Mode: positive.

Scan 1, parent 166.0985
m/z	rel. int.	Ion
80.948	60
84.960	116
107.966	60
112.970	119
120.048	63
121.100	53
124.087	999	C6H10N3+ (loss of C2H2O)
124.121	53
125.081	86
126.990	89
129.054	60
138.990	93
148.089	245
151.013	103
162.007	225
166.098	628	C8H12N3O+ (precursor)
Interpretation: Likely formula C8H11N3O ([M+H]+, ion C8H12N3O+). This scan alone may not settle the call. Elutes at 6.2 min.
Possible structures for C8H11N3O [M+H]+ (probability): N-(4,6-dimethylpyrimidin-2-yl)acetamide, CC(=O)Nc1nc(C)cc(C)n1 27%; other 73%

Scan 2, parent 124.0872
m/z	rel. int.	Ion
84.045	18
107.060	19	C6H7N2+ (loss of NH3)
124.087	999	C6H10N3+ (precursor)
Interpretation: Likely formula C6H9N3 ([M+H]+, ion C6H10N3+). This scan alone may not settle the call. Elutes at 7.0 min.
Possible structures for C6H9N3 [M+H]+ (probability): 2-amino-4,6-dimethylpyrimidine, Cc1cc(C)nc(N)n1 26%; benzene-1,3,5-triamine, Nc1cc(N)cc(N)c1 9%; benzene-1,2,4-triamine, Nc1ccc(N)c(N)c1 3%; other 62%

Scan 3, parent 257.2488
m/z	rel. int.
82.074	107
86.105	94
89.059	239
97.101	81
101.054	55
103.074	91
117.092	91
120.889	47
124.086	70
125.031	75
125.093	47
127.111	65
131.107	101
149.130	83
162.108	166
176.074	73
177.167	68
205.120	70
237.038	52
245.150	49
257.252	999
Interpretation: Small ions: 117.092 C6H13O2+, 97.101 C7H13+. Elutes at 7.5 min.

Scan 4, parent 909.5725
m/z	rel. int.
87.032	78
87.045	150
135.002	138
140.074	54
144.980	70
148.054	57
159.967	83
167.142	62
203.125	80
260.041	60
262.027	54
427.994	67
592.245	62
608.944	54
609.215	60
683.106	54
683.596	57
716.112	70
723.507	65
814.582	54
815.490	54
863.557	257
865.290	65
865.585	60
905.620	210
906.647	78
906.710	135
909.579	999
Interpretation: Neutral losses: CO2 to 865.585. Small ions: 87.045 C4H7O2+. Elutes at 6.9 min.

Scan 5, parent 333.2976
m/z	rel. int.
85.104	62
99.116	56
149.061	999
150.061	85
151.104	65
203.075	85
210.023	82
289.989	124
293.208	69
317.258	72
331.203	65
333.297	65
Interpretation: Ion formula probably C19H41O4+. This scan alone may not settle the call. Elutes at 6.6 min.

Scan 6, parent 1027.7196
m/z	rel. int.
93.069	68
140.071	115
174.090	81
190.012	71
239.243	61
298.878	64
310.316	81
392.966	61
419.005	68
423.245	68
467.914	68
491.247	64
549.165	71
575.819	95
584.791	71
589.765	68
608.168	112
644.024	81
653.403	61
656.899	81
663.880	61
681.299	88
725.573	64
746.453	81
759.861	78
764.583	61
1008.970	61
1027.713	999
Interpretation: Ion formula probably C51H104NaO18+. Another ion of the same compound would help confirm this. Elutes at 6.7 min.

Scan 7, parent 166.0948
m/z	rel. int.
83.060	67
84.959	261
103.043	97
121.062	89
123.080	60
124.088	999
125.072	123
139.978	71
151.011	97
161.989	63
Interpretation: Small ions: 83.060 C4H7N2+. Elutes at 6.6 min.

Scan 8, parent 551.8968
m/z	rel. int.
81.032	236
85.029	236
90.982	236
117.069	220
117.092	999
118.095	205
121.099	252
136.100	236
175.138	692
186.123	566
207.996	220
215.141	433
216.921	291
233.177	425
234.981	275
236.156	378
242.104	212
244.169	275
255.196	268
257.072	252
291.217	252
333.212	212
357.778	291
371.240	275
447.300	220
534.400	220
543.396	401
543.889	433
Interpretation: Small ions: 117.092 C6H13O2+, 85.029 C4H5O2+. Elutes at 6.8 min.

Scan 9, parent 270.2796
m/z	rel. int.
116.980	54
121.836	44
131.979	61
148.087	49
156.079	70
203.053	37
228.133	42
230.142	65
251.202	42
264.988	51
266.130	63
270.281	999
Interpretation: Ion formula probably C17H36NO+. This scan alone may not settle the call. Elutes at 7.2 min.

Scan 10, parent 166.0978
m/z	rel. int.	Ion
95.048	78
107.056	141
124.086	970	C6H10N3+ (loss of C2H2O)
125.089	58
125.986	63
143.993	65
148.085	39
150.066	68	C7H8N3O+ (loss of CH4)
151.012	63
166.098	999	C8H12N3O+ (precursor)
Interpretation: Ion formula probably C8H12N3O+. This scan alone may not settle the call. Elutes at 6.7 min.
Possible structures for C8H11N3O [M+H]+ (probability): N-(4,6-dimethylpyrimidin-2-yl)acetamide, CC(=O)Nc1nc(C)cc(C)n1 20%; other 80%

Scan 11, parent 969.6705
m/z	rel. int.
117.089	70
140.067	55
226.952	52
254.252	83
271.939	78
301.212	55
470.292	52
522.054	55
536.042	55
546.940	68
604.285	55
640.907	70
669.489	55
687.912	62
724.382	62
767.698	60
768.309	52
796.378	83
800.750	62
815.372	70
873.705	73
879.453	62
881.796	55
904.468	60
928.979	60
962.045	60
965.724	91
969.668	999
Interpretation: Composition C48H98NaO17+; not identified further. Another ion of the same compound would help confirm this. Elutes at 6.4 min.

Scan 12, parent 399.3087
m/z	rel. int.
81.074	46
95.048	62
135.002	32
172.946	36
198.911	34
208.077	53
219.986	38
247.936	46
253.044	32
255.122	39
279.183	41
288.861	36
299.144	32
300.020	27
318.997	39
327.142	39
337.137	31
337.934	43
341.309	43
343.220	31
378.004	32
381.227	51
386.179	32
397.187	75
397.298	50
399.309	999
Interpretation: Ion formula probably C21H44NaO5+. Another ion of the same compound would help confirm this. Elutes at 6.5 min.

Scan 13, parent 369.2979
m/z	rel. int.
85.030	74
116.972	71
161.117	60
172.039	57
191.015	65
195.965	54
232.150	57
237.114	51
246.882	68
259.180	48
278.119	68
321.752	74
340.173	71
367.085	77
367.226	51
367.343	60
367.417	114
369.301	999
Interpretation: Ion formula probably C22H41O4+. This scan alone may not settle the call. Elutes at 7.2 min.

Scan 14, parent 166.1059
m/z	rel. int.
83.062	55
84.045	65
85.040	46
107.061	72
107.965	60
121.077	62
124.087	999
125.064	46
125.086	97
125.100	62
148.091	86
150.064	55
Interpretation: Small ions: 83.062 C4H7N2+. Elutes at 7.4 min.

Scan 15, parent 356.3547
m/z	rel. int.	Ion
77.008	69
103.058	79
113.075	55
114.086	62
125.100	58
135.120	79
136.122	79
139.113	89	C9H15O+
141.103	144
149.134	82
163.152	86
192.075	110
194.201	72
226.216	86	C14H28NO+
229.128	62
303.309	120
311.315	76
312.946	55
331.302	206
332.308	89
334.980	103
338.342	999	C22H44NO+ (loss of H2O)
339.336	58
349.326	55
354.223	89
Interpretation: Ion formula probably C22H46NO2+. Elutes at 7.0 min.

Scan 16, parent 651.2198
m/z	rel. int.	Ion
145.068	52
165.054	42	C9H9O3+
172.156	40
195.067	52
246.120	60
337.018	60
337.105	999
338.107	110
411.240	40
454.222	75
477.285	42
505.231	40	C32H34NaO4+
508.057	46
508.504	164
647.433	160
648.436	110
648.471	79
649.363	46
Interpretation: Ion formula probably C36H36NaO10+. Elutes at 7.0 min.

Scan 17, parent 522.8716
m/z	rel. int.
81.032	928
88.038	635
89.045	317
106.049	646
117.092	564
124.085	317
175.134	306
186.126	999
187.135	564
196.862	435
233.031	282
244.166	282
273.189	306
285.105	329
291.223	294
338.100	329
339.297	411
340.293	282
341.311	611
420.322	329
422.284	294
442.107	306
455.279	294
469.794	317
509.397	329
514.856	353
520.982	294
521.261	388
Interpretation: Small ions: 106.049 C3H8NO3+. Elutes at 6.6 min.

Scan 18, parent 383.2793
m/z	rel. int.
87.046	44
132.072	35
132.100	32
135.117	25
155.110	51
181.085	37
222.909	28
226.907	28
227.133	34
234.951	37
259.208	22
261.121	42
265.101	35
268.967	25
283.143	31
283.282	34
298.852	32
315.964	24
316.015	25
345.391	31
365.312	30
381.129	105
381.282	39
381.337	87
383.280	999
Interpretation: Ion formula probably C22H39O5+. This scan alone may not settle the call. Elutes at 7.2 min.

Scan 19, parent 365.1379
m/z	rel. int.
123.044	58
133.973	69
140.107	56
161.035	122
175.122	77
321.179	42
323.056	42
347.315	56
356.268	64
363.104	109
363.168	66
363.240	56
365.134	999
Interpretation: Ion formula probably C20H22NaO5+. Another ion of the same compound would help confirm this. Elutes at 6.7 min.

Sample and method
MS platform: impact
Study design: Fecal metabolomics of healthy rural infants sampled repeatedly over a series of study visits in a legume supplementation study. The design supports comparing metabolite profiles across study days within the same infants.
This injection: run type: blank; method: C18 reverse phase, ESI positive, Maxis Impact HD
Data set: Malawi Legume Study
Accession: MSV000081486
